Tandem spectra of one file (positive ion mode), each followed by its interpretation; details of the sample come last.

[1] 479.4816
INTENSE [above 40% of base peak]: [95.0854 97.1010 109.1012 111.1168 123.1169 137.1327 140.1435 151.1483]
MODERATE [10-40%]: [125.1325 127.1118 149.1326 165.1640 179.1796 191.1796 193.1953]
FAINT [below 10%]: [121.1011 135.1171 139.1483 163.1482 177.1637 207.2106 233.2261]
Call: By mass alone: 165.1640 C12H21+, 163.1482 C12H19+, 151.1483 C11H19+, 149.1326 C11H17+, 140.1435 C9H18N+, 139.1483 C10H19+, 137.1327 C10H17+, 135.1171 C10H15+, 127.1118 C8H15O+, 125.1325 C9H17+, 123.1169 C9H15+, 111.1168 C8H15+, 109.1012 C8H13+, 97.1010 C7H13+, 95.0854 C7H11+. It comes off at 47.2 min.

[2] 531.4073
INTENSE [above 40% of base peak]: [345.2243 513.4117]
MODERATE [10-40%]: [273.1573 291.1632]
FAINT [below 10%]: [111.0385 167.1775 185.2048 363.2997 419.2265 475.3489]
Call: Best ion formula, uncertain: C30H59O5S+. This scan alone may not settle the call. Much of the strong signal is not assigned to this ion. It comes off at 48.5 min.

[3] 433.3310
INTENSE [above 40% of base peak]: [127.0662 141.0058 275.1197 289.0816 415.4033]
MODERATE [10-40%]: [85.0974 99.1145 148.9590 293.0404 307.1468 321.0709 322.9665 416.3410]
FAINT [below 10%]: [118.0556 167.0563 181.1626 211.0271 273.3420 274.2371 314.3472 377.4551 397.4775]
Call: Best ion formula, uncertain: C27H45O4+. This scan alone may not settle the call. Much of the strong signal is not assigned to this ion. It comes off at 48.0 min.

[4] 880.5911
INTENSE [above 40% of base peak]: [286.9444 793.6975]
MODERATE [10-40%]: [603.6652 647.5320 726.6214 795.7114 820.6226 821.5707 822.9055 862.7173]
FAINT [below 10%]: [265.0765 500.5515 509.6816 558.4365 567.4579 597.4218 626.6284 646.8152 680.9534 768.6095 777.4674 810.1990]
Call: Best ion formula, uncertain: C45H87NO13P+. Another ion of the same compound would help confirm this. It comes off at 48.4 min.

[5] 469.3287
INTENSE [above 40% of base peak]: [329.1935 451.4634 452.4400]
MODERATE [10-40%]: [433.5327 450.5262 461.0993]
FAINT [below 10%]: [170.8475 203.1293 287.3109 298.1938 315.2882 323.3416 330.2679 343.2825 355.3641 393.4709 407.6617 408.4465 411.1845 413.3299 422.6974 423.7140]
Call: Best ion formula, uncertain: C28H46NaO4+. Another ion of the same compound would help confirm this. Much of the strong signal is not assigned to this ion. It comes off at 48.2 min.

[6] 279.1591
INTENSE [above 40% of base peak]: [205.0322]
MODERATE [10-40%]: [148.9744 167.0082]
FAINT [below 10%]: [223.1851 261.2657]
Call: Ion formula C16H23O4+; adduct and structure open. This scan alone may not settle the call. Much of the strong signal is not assigned to this ion. It comes off at 48.0 min.

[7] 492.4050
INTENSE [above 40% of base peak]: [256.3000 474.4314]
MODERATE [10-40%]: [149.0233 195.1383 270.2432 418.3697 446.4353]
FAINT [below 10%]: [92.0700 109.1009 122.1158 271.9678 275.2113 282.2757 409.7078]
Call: Best ion formula, uncertain: C30H54NO4+. This scan alone may not settle the call. It comes off at 47.5 min.
Peaks:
- m/z 109.1009 C8H13+
- m/z 149.0233 C8H5O3+
- m/z 195.1383 C12H19O2+
- m/z 256.3000 C17H38N+
- m/z 270.2432 C16H32NO2+
- m/z 418.3697 C27H48NO2+

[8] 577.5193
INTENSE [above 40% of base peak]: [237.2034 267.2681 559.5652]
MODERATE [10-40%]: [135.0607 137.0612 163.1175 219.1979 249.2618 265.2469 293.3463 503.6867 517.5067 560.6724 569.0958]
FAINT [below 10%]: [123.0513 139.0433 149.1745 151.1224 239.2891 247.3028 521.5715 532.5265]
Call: Ion formula C37H69O4+; adduct and structure open. This scan alone may not settle the call. Much of the strong signal is not assigned to this ion. It comes off at 48.2 min.

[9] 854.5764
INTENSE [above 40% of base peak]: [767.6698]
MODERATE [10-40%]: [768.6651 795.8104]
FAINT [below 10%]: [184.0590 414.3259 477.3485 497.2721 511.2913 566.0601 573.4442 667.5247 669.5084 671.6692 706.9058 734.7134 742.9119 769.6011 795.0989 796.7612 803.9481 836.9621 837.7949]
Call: Best ion formula, uncertain: C43H85NO13P+. Another ion of the same compound would help confirm this. Much of the strong signal is not assigned to this ion. It comes off at 47.4 min.

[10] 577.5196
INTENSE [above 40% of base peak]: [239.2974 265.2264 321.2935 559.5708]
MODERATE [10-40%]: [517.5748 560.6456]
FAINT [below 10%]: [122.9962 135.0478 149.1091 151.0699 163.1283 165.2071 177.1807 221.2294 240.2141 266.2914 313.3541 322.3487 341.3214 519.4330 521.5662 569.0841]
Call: Ion formula C37H69O4+; adduct and structure open. This scan alone may not settle the call. Much of the strong signal is not assigned to this ion. It comes off at 47.0 min.

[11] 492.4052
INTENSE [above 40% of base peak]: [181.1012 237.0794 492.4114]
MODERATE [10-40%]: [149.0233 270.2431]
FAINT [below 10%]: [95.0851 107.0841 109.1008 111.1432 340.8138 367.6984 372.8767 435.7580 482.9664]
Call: Best ion formula, uncertain: C30H54NO4+. This scan alone may not settle the call. It comes off at 48.7 min.
Peaks:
- m/z 95.0851 C7H11+
- m/z 109.1008 C8H13+
- m/z 149.0233 C8H5O3+
- m/z 181.1012 C14H13+
- m/z 270.2431 C16H32NO2+

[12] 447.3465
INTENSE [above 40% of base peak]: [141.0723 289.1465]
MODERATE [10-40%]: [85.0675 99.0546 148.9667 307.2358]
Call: Best ion formula, uncertain: C28H47O4+. This scan alone may not settle the call. Much of the strong signal is not assigned to this ion. It comes off at 48.3 min.

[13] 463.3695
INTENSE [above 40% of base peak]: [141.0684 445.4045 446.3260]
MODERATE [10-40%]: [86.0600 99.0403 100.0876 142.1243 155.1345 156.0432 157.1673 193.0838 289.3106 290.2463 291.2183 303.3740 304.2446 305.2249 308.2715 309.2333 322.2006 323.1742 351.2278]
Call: By mass alone: 86.0600 C4H8NO+. It comes off at 47.6 min.

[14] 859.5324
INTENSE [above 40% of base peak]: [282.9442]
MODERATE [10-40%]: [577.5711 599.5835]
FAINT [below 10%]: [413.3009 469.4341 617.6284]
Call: Best ion formula, uncertain: C43H81NaO13P+. This scan alone may not settle the call. It comes off at 47.4 min.

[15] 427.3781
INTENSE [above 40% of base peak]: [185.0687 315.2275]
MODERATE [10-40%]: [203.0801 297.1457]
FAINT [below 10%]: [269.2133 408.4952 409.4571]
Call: Ion formula C26H51O4+; adduct and structure open. This scan alone may not settle the call. Much of the strong signal is not assigned to this ion. It comes off at 47.1 min.

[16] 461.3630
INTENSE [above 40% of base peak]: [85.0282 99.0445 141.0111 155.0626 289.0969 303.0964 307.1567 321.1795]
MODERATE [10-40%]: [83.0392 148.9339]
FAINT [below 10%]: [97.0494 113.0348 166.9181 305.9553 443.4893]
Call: Best ion formula, uncertain: C29H49O4+. Another ion of the same compound would help confirm this. Much of the strong signal is not assigned to this ion. It comes off at 47.4 min.

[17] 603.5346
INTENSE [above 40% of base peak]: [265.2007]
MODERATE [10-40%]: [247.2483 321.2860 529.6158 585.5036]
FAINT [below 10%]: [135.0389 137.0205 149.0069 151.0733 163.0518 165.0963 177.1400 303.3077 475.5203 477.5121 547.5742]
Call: Best ion formula, uncertain: C39H71O4+. Much of the strong signal is not assigned to this ion. It comes off at 48.1 min.

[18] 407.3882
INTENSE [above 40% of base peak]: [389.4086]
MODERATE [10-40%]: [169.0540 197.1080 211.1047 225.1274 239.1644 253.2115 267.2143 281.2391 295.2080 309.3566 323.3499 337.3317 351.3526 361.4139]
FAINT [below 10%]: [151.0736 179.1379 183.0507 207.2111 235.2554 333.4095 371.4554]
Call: Ion formula C27H51O2+; adduct and structure open. This scan alone may not settle the call. Much of the strong signal is not assigned to this ion. It comes off at 47.7 min.

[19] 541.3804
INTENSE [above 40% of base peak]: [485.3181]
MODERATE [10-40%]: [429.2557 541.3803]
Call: Best ion formula, uncertain: C34H54O3P+. It comes off at 47.5 min.
Peaks:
- m/z 429.2557 C26H38O3P+
- m/z 485.3181 C30H46O3P+
- m/z 541.3803 C34H54O3P+ precursor

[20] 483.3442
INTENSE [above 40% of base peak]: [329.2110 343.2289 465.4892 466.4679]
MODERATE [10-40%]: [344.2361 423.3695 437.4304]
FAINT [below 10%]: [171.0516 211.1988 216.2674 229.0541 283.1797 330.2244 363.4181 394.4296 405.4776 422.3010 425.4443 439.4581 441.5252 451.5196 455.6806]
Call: Best ion formula, uncertain: C29H48NaO4+. It comes off at 47.9 min.

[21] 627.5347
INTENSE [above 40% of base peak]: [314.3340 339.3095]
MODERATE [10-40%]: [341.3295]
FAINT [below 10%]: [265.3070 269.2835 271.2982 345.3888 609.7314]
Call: Best ion formula, uncertain: C41H71O4+. This scan alone may not settle the call. Much of the strong signal is not assigned to this ion. It comes off at 48.3 min.

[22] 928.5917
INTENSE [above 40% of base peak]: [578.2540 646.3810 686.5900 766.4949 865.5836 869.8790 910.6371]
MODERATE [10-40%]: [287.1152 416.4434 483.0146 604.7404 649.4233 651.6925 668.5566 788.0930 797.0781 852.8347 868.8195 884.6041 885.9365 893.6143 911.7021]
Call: Best ion formula, uncertain: C49H87NO13P+. This scan alone may not settle the call. It comes off at 48.3 min.

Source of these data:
Organism or sample type: Homo sapiens
Acquired on: LTQ Orbitrap Velos
Preparation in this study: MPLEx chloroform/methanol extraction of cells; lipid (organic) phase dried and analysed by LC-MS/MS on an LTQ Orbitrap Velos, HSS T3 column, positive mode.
Sample metadata: method: lipidomics LC-MS/MS, positive mode, HSS T3, LTQ Orbitrap Velos; time: 0 h; treatment: icMERS-CoV infection; material: primary lung fibroblasts
Data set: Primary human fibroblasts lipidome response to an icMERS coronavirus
